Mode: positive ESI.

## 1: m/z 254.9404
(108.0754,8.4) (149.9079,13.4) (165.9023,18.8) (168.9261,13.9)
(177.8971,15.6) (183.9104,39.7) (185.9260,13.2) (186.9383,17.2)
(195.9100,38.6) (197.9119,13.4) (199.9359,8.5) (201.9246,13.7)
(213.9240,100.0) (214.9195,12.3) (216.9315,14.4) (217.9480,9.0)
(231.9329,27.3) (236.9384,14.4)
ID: Likely inorganic or metal-containing ion. (p = 0.65). Retention 20.8 min.

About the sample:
Species named by the depositors: Microbial and fungal isolates from lichen
Instrument: maXis
Sample: material: agar culture extract
Data set: Lichen isolates
